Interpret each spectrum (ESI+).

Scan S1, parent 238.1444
89.0636:12 117.0932:7 118.0714:4 121.0877:4 133.0850:6 136.1128:4[C9H14N+] 137.0944:6 148.0751:5[C9H10NO+ loss of C4H10O2] 163.0946:4 177.7914:4 178.1223:43[C11H16NO+ loss of C2H4O2] 191.0256:4 231.9307:3 238.1452:100[precursor]
-> C13H20NO3+; most likely C13H19NO3 as [M+H]+. No structure assigned. A better scan would help confirm this. (p = 0.79). tR 3.2 min.

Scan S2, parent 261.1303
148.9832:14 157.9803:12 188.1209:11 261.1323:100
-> Best ion formula, uncertain: C10H22NaO6+. A better scan would help confirm this. tR 4.0 min.

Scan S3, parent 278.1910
91.0541:10[C7H7+] 105.0686:8 117.0691:7[C9H9+] 155.0873:9 178.0770:17[C14H10+•] 179.0882:12 191.0860:15[C15H11+ loss of C5H13N] 202.0768:7 203.0853:7 205.1020:7[C16H13+ loss of C4H11N] 217.1051:10 218.1073:9 233.1337:37[C18H17+ loss of C2H7N] 278.1909:100[precursor]
-> The ion is C20H24N+. A better scan would help confirm this. (p = 0.94). tR 3.2 min.

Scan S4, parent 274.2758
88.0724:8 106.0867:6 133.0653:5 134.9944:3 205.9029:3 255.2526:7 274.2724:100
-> Best ion formula, uncertain: C16H36NO2+. A better scan would help confirm this. tR 3.9 min.

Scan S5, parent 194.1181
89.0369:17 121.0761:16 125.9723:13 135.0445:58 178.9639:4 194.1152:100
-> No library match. Formula candidates: C11H16NO2+ (36% of fragment height). Mass differences fit C3H9N to 135.0445. tR 3.8 min.

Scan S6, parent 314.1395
97.0648:4 142.0665:4 160.9729:3 167.0735:3 183.1087:5 184.1109:24[C13H14N+] 212.1114:21 268.0981:100[C16H14NO3+ loss of C2H6O] 269.1010:13 270.1108:6[C16H16NO3+ loss of C2H4O] 283.0139:3 286.1079:18[C16H16NO4+ loss of C2H4] 312.1383:4 314.1350:7[precursor]
-> [M+H]+ of C18H19NO4, probably Coumarin 314, CCOC(=O)c1cc2cc3c4c(c2oc1=O)CCCN4CCC3. Class: Coumarins and derivatives. (p = 0.87). tR 3.6 min.
Possible structures for C18H19NO4 [M+H]+ (probability): Coumarin 314, CCOC(=O)c1cc2cc3c4c(c2oc1=O)CCCN4CCC3: 0.87; other: 0.13

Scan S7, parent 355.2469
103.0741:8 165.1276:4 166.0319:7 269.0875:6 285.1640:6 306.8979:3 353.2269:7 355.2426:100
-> Best ion formula, uncertain: C18H36NaO5+. Another ion of the same compound would help confirm this. tR 3.4 min.

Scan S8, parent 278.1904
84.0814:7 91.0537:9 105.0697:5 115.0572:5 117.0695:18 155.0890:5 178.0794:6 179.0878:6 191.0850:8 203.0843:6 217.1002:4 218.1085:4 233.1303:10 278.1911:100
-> The ion is C20H24N+. A better scan would help confirm this. tR 3.3 min.

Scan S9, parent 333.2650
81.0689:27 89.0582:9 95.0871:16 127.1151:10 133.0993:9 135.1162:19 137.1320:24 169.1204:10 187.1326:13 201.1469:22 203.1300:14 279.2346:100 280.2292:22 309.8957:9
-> Best ion formula, uncertain: C18H37O5+. A better scan would help confirm this. tR 3.4 min.

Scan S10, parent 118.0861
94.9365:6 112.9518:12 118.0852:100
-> Best ion formula, uncertain: C5H12NO2+. A better scan would help confirm this. tR 4.1 min.

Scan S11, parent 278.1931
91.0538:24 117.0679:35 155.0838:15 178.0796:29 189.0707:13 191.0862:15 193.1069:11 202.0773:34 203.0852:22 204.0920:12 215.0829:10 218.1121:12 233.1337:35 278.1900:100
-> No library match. No formula scored well. tR 3.2 min.

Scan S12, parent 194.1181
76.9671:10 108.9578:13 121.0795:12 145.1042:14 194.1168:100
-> The ion is C11H16NO2+. A better scan would help confirm this. tR 3.8 min.

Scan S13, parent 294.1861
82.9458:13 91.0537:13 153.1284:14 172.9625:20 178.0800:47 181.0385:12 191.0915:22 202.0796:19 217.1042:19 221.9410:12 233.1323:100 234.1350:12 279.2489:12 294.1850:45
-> Best ion formula, uncertain: C20H24NO+. Much of the strong signal is not assigned to this ion. tR 3.3 min.

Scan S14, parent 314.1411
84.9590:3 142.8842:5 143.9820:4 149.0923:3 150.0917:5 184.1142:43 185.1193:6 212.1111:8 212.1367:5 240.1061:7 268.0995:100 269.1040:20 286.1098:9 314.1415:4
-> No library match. Formula candidates: C15H24NO4S+ (60% of fragment height). Mass differences fit C2H6O to 268.0995. tR 3.6 min.

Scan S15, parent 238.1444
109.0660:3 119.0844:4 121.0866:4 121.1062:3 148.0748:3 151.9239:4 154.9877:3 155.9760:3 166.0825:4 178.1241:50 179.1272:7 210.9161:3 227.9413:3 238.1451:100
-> The ion is C13H20NO3+. A better scan would help confirm this. tR 3.2 min.

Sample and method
MS platform: maXis
Run details: run type: blank; method: RP C18 LC-MS/MS positive, maXis qTOF
Study: AMG 500 antibiotics 09222016
Repository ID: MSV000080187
